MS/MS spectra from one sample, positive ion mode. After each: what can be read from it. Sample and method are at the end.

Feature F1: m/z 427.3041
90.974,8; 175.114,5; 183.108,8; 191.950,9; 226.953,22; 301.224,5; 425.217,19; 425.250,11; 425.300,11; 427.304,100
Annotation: Formula: undetermined. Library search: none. Elutes at 9.4 min.

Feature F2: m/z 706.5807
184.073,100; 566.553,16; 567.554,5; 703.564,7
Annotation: C39H81NO7P+; most likely C39H80NO7P as [M+H]+. No structure assigned. Estimated probability 0.83. Elutes at 6.2 min.
Fragment ions: 566.553 C36H72NO3+; 184.073 C5H15NO4P+

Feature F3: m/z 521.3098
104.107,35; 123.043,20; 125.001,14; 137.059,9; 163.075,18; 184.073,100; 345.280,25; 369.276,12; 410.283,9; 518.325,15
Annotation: Mass differences fit C6H8O6 to 345.280. Fragments with one fitting formula: 104.107 C5H14NO+. Commonly read as 104.107 (choline), though other structures fit. Formula: undetermined. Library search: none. Elutes at 6.3 min.

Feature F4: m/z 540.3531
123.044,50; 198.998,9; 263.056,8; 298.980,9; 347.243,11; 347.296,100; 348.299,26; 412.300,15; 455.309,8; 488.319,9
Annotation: Best ion formula, uncertain: C29H50NO8+. Estimated probability 0.54. Elutes at 6.7 min.
Fragment ions: 488.319 C25H46NO8+ (loss of C4H4); 347.296 C23H39O2+; 347.243 C18H35O6+; 263.056 C13H11O6+; 123.044 C7H7O2+

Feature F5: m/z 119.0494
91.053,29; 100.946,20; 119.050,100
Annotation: Best ion formula, uncertain: C8H7O+. This ion alone may not settle the call. Elutes at 0.9 min.

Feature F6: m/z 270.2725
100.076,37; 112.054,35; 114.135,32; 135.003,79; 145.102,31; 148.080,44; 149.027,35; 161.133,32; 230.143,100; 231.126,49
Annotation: Formula: undetermined. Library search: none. Elutes at 8.5 min.

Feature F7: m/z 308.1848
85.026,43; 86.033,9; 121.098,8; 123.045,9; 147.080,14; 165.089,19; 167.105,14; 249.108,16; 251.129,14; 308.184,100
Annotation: Composition C17H26NO4+; not identified further. A better scan would help confirm this. Elutes at 3.4 min.

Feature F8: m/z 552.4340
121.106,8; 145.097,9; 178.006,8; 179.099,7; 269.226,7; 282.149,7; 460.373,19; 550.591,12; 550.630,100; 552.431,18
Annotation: Fragments with one fitting formula: 145.097 C6H13N2O2+. Formula: undetermined. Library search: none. Elutes at 9.7 min.

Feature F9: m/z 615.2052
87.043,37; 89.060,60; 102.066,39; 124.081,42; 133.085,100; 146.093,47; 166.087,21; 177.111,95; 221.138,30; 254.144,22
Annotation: Fragments with one fitting formula: 89.060 C4H9O2+, 87.043 C4H7O2+. Commonly read as 89.060 (polyethylene glycol unit), though other structures fit. Formula: undetermined. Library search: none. Elutes at 4.3 min.

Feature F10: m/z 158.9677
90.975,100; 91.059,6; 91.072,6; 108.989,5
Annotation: Likely salt cluster ion: C2H2O4Na3+. Estimated probability 0.97. Elutes at 10.0 min.

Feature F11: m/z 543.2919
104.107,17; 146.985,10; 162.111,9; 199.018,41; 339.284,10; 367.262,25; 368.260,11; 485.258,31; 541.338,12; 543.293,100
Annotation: Composition C29H44NaO8+; not identified further. A better scan would help confirm this. Elutes at 6.3 min.

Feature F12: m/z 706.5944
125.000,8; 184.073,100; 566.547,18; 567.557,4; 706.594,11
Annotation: A weak lead: SM 34:0;O2, C39H81N2O6P, [M+H]+. The selected precursor is its M+1 isotope peak. Estimated probability 0.64. Elutes at 6.4 min.

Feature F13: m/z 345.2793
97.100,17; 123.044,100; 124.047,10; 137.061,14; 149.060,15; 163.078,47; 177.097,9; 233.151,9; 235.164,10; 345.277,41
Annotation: C23H37O2+; most likely C23H36O2 as [M+H]+. No structure assigned. Estimated probability 0.78. Elutes at 6.3 min.
Fragment ions: 345.277 C23H37O2+ precursor; 149.060 C9H9O2+; 137.061 C8H9O2+; 123.044 C7H7O2+

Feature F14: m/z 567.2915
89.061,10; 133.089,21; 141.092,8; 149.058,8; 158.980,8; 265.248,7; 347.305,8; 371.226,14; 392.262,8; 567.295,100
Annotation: Fragments with one fitting formula: 141.092 C8H13O2+, 89.061 C4H9O2+. Commonly read as 89.061 (polyethylene glycol unit), though other structures fit. Formula: undetermined. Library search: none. Elutes at 6.7 min.

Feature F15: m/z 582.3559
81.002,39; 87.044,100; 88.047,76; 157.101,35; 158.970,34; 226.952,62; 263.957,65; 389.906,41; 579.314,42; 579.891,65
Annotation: Fragments with one fitting formula: 157.101 C12H13+, 87.044 C4H7O2+. Formula: undetermined. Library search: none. Elutes at 9.7 min.

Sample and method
Organism or sample type: Homo sapiens
Mass spectrometer: impact
Material: feces
Method: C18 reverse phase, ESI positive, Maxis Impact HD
Extract: ethanol-water (9:1)
Clinical group: healthy
Time: day 18
Project: Malawi Legume Study
